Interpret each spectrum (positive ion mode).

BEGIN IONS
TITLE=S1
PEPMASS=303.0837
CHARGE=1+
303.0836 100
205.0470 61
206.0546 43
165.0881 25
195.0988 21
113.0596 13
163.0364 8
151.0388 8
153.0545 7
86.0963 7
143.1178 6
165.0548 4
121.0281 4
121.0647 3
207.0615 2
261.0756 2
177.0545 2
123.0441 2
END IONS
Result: By mass alone: 153.0545 C8H9O3+, 143.1178 C7H15N2O+, 121.0647 C8H9O+, 113.0596 C6H9O2+, 86.0963 C5H12N+. Elutes at 3.0 min.

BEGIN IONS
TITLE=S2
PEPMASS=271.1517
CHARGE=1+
165.0882 100 C6H9N6+
195.0988 31 C7H11N6O+
219.1014 16
116.0705 12 C5H10NO2+
177.0545 10
173.0960 9
131.0491 7
271.1512 7 C10H19N6O3+ precursor
244.1178 5
226.1072 5
86.0963 4 C5H12N+
170.0002 4
166.0929 3
128.1070 2
81.0698 2
70.0652 2
END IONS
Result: Tentative composition C10H19N6O3+. Another ion of the same compound would help confirm this. Elutes at 3.1 min.

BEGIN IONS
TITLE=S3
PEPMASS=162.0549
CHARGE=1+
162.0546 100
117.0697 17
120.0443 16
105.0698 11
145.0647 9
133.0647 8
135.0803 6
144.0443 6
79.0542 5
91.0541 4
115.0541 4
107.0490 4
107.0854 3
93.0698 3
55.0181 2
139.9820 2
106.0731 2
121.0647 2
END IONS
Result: Tentative composition C9H8NO2+. Elutes at 3.1 min.

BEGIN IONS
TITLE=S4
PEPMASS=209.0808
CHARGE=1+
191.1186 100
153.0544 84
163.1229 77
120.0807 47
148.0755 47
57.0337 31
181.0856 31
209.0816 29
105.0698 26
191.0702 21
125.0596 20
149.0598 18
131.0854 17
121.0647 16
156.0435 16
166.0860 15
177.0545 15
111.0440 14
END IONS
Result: Precursor loses H2O to 191.0702, CO to 181.0856, CH4O to 177.0545, C2H4O2 to 149.0598. By mass alone: 153.0544 C8H9O3+, 131.0854 C10H11+, 125.0596 C7H9O2+, 121.0647 C8H9O+, 111.0440 C6H7O2+, 105.0698 C8H9+, 57.0337 C3H5O+. Elutes at 3.1 min.

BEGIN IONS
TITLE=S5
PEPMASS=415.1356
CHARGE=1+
415.1361 100 C20H24NaO8+ precursor
221.0782 50 C10H14NaO4+
128.1069 17
134.0963 17
156.1018 13
241.1909 10
236.0653 7 C10H13NaO5+•
397.1264 7 C20H22NaO7+
161.0209 6 C7H6NaO3+
95.0490 5 C6H7O+
86.0964 5
225.1595 4
58.0653 4
222.0816 3
162.0285 3
135.0999 3
121.0648 3 C8H9O+
369.2008 3
END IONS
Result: Ion C20H24NaO8+, likely [M+Na]+ of C20H24O8; structure open. This scan alone may not settle the call. Elutes at 3.1 min.

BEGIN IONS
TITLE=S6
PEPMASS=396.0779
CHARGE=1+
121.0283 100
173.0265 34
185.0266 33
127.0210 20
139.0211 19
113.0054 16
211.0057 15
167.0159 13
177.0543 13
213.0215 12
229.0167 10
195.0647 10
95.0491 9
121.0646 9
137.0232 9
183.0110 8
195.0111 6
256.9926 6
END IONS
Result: Likely calcium adduct ion: CaC16H22NO6S+. Elutes at 3.1 min.

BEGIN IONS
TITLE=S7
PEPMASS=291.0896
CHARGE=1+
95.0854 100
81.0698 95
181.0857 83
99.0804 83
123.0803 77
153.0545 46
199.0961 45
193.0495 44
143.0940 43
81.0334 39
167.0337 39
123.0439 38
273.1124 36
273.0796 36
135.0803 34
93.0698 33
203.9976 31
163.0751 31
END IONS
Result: Precursor loses H2O to 273.0796. By mass alone: 153.0545 C8H9O3+, 135.0803 C9H11O+, 123.0803 C8H11O+, 123.0439 C7H7O2+, 99.0804 C6H11O+, 95.0854 C7H11+, 93.0698 C7H9+, 81.0698 C6H9+, 81.0334 C5H5O+. Elutes at 3.1 min.

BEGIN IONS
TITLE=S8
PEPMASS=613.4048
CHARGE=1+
116.1069 100 C6H14NO+
613.4044 34 C32H57N2O9+ precursor
123.1167 15 C9H15+
84.0807 15 C5H10N+
216.1229 14 C10H18NO4+
298.2009 8 C16H28NO4+
142.1226 6 C8H16NO+
81.0698 5 C6H9+
198.1852 3
159.0649 3
166.1589 3
117.1103 3
399.2848 3
202.1074 2
76.0757 2
86.0963 2
END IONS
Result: Tentative composition C32H57N2O9+. Elutes at 3.1 min.

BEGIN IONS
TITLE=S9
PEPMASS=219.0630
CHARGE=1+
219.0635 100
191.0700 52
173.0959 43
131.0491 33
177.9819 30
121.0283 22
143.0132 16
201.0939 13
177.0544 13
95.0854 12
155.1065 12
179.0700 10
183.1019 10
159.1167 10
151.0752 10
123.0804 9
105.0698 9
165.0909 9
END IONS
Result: By mass alone: 123.0804 C8H11O+, 105.0698 C8H9+, 95.0854 C7H11+. Elutes at 3.1 min.

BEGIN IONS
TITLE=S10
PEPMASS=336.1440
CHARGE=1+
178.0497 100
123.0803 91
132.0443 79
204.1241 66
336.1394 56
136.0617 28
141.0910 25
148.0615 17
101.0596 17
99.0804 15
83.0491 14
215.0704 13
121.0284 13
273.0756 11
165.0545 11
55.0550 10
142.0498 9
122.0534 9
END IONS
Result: Formula candidates: C17H22NO6+ (score 0.83, explains 75%). If right, neutral C17H21NO6, [M+H]+. Assuming C17H22NO6+: fragment formulas: 273.0756 C15H13O5+, 215.0704 C13H11O3+, 178.0497 C9H8NO3+, 165.0545 C9H9O3+, 142.0498 C6H8NO3+, 141.0910 C8H13O2+, 132.0443 C8H6NO+, 123.0803 C8H11O+, 121.0284 C7H5O2+, 101.0596 C5H9O2+, 99.0804 C6H11O+, 83.0491 C5H7O+, 55.0550 C4H7+. Elutes at 3.1 min.

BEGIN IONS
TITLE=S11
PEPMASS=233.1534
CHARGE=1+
179.0336 100
233.1527 59 C15H21O2+ precursor
159.0913 47
215.1429 42 C15H19O+
187.0872 42
139.0864 39
107.0854 35 C8H11+
145.1010 33 C11H13+
173.0006 33
187.1479 32 C14H19+
93.0698 27 C7H9+
157.1010 27 C12H13+
175.1115 24 C12H15O+
131.0854 21 C10H11+
95.0854 20 C7H11+
159.1164 19 C12H15+
143.0854 17 C11H11+
215.0827 17
END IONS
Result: The ion is C15H21O2+. Elutes at 3.1 min.
Structure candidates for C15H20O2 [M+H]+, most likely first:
  7% C=C1C(=O)OC2CC3(C)CCCC(=C)C3CC12
  6% Eremofrullanolide, C=C1C(=O)OC2C=C3CCCC(C)C3(C)CC12
  4% C=C1CCC2(C)C3C1OCC31C(=O)CCC21C
  4% Alloalantolactone, C=C1C(=O)OC2CC3(C)CCCC(C)=C3CC12
  79% none of these

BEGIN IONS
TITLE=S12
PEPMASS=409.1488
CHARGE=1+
121.0283 100 C7H5O2+
197.0804 23 C10H13O4+
165.0882 18
151.0734 13
101.0596 10 C5H9O2+
195.0986 9
177.0543 9 C10H9O3+
179.0700 9 C10H11O3+
95.0490 8 C6H7O+
195.0651 6 C10H11O4+
391.1854 6
83.0490 5 C5H7O+
291.0851 5 C15H15O6+
121.0646 5 C8H9O+
86.0963 5
137.0597 4 C8H9O2+
161.0596 4 C10H9O2+
55.0545 4 C4H7+
END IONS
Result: Ion C20H25O9+, likely [M+H]+ of C20H24O9; structure open. Elutes at 3.2 min.

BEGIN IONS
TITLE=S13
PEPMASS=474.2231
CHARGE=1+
474.2243 100 C24H32N3O7+ precursor
149.0708 20 C8H9N2O+
241.0969 6 C14H13N2O2+
121.0283 6 C7H5O2+
315.1334 5 C17H19N2O4+
456.2132 4 C24H30N3O6+
173.0708 4 C10H9N2O+
297.1231 4 C17H17N2O3+
343.1278 3 C18H19N2O5+
177.0542 3 C10H9O3+
325.1178 2 C18H17N2O4+
269.0924 2 C15H13N2O3+
428.2177 2 C23H30N3O5+
86.0963 2 C5H12N+
243.1124 2 C14H15N2O2+
329.1195 2
352.1650 2 C20H22N3O3+
213.1022 2 C13H13N2O+
END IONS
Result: Tentative composition C24H32N3O7+. Elutes at 3.2 min.

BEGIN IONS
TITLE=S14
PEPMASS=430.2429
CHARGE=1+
216.1228 100 C10H18NO4+
430.2428 34 C21H36NO8+ precursor
123.1167 25 C9H15+
159.0650 22 C7H11O4+ (piece *CCOC(=O)CCC(=O)OC)
115.0388 11 C5H7O3+ (piece *C(=O)CCC(=O)OC)
81.0698 7 C6H9+
217.1262 7
102.0912 7 C5H12NO+
84.0807 6 C5H10N+ tetrahydropyridinium (piperidine type)
176.0916 5 C7H14NO4+
242.1383 4 C12H20NO4+
99.0439 4 C5H7O2+
214.1071 3
412.2850 2
END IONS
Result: [M+H]+ of C21H35NO8, probably COC(=O)CCC(=O)OCCN1C(C)(C)CC(OC(=O)CCC(=O)OC)CC1(C)C. Class: Carboxylic acids and derivatives. Elutes at 3.2 min.
Structure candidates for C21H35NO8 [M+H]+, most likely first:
  78% COC(=O)CCC(=O)OCCN1C(C)(C)CC(OC(=O)CCC(=O)OC)CC1(C)C
  22% none of these

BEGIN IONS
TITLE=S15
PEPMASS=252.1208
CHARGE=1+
252.1202 100 C11H19NNaO4+ precursor
59.0494 27 C3H7O+
235.0957 22
179.0338 21
205.0852 11
99.0440 10 C5H7O2+
179.0698 9 C10H11O3+
206.0633 8
107.0490 7 C7H7O+
233.0802 7
130.0650 7 C9H8N+
155.0678 7 C6H12NaO3+
159.0803 7 C11H11O+
137.0232 6 C7H5O3+
71.0491 6 C4H7O+
234.1221 5
161.0596 5 C10H9O2+
117.0908 5 C6H13O2+
END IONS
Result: Tentative composition C11H19NNaO4+. This scan alone may not settle the call. Elutes at 3.2 min.

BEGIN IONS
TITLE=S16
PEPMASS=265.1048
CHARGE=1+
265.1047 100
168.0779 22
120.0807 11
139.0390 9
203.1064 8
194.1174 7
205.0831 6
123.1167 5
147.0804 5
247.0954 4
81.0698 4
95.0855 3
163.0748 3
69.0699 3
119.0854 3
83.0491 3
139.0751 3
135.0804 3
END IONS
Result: Precursor loses H2O to 247.0954, C2H4O2 to 205.0831. By mass alone: 139.0390 C7H7O3+, 135.0804 C9H11O+, 123.1167 C9H15+, 120.0807 C8H10N+, 119.0854 C9H11+, 95.0855 C7H11+, 83.0491 C5H7O+, 81.0698 C6H9+, 69.0699 C5H9+. Possible markers: 120.0807 (phenylalanine immonium). Elutes at 3.2 min.

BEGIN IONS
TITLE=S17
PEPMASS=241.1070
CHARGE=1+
181.0857 100 C10H13O3+
137.0596 93 C8H9O2+
163.0752 93 C10H11O2+
128.1069 84
121.0647 64 C8H9O+
135.0804 62 C9H11O+
199.1155 62
177.1271 60
115.0753 57 C6H11O2+
136.0755 52
119.0490 50 C8H7O+
147.0803 48 C10H11O+
197.0807 48 C10H13O4+
69.0699 45 C5H9+
85.0647 44 C5H9O+
241.1055 41 C12H17O5+ precursor
114.0912 41
145.0647 39 C10H9O+
END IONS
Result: Tentative composition C12H17O5+. Elutes at 3.2 min.
Structure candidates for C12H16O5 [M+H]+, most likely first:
  14% Modiolide E, CC(=O)OC1C=CC(O)C=CC(=O)OC(C)C1
  7% COC(=O)C1C2CCC3C(OC(=O)C31)C2CO
  5% COC(=O)C1C2CC3C(OC(=O)C31)C2CCO
  74% none of these

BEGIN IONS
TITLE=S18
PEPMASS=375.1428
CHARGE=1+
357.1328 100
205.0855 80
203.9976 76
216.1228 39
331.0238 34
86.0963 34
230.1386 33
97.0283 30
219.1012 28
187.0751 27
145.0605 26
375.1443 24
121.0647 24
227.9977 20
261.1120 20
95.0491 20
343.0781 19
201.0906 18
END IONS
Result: Precursor loses H2O to 357.1328. By mass alone: 145.0605 C5H9N2O3+, 121.0647 C8H9O+, 97.0283 C5H5O2+, 95.0491 C6H7O+, 86.0963 C5H12N+. Possible markers: 86.0963 (leucine or isoleucine immonium). Elutes at 3.2 min.

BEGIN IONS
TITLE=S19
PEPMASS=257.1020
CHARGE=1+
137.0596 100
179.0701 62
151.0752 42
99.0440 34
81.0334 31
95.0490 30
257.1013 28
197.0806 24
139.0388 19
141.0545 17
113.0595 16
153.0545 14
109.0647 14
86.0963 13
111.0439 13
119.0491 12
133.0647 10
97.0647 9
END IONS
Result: Precursor loses C2H4O2 to 197.0806, C6H10O4 to 111.0439, C6H10O5 to 95.0490. By mass alone: 153.0545 C8H9O3+, 141.0545 C7H9O3+, 139.0388 C7H7O3+, 113.0595 C6H9O2+, 111.0439 C6H7O2+, 109.0647 C7H9O+, 99.0440 C5H7O2+, 97.0647 C6H9O+, 95.0490 C6H7O+, 86.0963 C5H12N+, 81.0334 C5H5O+. Elutes at 3.2 min.

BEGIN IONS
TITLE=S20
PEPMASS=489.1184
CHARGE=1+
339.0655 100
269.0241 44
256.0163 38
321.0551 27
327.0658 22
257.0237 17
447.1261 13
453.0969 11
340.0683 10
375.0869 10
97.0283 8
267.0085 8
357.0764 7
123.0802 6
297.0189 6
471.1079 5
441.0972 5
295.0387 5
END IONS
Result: Precursor loses 2 H2O to 453.0969, C6H10O5 to 327.0658. By mass alone: 123.0802 C8H11O+, 97.0283 C5H5O2+. Formula candidates: C22H26NaO9S+ (score 0.23, explains 91%). Elutes at 3.2 min.

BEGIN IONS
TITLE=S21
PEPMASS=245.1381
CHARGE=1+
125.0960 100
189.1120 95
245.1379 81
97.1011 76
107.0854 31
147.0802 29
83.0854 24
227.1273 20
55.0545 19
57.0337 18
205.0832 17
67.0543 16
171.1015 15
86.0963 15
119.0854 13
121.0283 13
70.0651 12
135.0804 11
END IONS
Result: Precursor loses H2O to 227.1273, C6H10O5 to 83.0854. By mass alone: 171.1015 C9H15O3+, 125.0960 C8H13O+, 107.0854 C8H11+, 97.1011 C7H13+, 86.0963 C5H12N+, 83.0854 C6H11+, 70.0651 C4H8N+, 67.0543 C5H7+, 57.0337 C3H5O+, 55.0545 C4H7+. Elutes at 3.2 min.

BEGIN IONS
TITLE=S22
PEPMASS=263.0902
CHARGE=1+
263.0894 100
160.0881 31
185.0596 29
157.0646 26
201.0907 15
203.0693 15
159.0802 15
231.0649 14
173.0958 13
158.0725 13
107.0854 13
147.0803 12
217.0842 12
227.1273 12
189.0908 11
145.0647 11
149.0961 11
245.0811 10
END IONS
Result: Precursor loses CH4O to 231.0649, CH2O2 to 217.0842, C2H4O2 to 203.0693, C2H2O3 to 189.0908. Formula candidates: C14H15O5+ (score 0.89, explains 91%). If right, neutral C14H14O5, [M+H]+. Assuming C14H15O5+: fragment formulas: 245.0811 C14H13O4+, 231.0649 C13H11O4+, 203.0693 C12H11O3+, 201.0907 C13H13O2+, 189.0908 C12H13O2+, 185.0596 C12H9O2+, 173.0958 C12H13O+, 159.0802 C11H11O+, 157.0646 C11H9O+, 149.0961 C10H13O+, 147.0803 C10H11O+, 145.0647 C10H9O+, 107.0854 C8H11+. Elutes at 3.2 min.

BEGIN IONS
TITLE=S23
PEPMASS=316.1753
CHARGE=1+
135.0803 100 C9H11O+
119.0491 50 C8H7O+
69.0335 46 C4H5O+
129.0544 45 C6H9O3+
165.0759 41 C6H13O5+
102.0913 41
179.0700 38
149.0596 36 C9H9O2+
123.0803 33 C8H11O+
172.0966 31 C8H14NO3+
111.0440 30 C6H7O2+
247.0211 27
95.0491 26 C6H7O+
83.0492 26 C5H7O+
107.0853 24 C8H11+
216.1226 24 C10H18NO4+
147.0651 22 C6H11O4+
161.0594 22 C10H9O2+
END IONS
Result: Tentative composition C15H26NO6+. This scan alone may not settle the call. Elutes at 3.3 min.

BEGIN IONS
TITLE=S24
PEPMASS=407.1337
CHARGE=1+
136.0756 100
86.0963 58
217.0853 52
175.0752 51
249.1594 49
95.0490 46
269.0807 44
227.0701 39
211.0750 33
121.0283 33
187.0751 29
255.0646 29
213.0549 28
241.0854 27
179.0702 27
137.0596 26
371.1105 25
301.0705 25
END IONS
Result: Likely calcium adduct ion: CaC14H27N2O9+. Elutes at 3.3 min.

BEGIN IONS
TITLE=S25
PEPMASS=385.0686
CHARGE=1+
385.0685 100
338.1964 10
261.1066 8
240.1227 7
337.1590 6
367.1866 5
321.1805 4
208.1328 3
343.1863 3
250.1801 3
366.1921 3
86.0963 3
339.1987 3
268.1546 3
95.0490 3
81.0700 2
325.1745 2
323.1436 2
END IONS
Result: By mass alone: 95.0490 C6H7O+, 86.0963 C5H12N+, 81.0700 C6H9+. Possible markers: 86.0963 (leucine or isoleucine immonium). Elutes at 3.3 min.

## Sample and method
Source: Alternaria
MS platform: Q Exactive
Preparation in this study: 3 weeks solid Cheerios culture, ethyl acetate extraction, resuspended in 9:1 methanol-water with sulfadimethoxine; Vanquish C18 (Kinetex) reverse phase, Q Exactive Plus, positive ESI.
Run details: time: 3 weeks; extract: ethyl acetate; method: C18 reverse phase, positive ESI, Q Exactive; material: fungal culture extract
Dataset: Chemical and Genetic Fungal Diversity
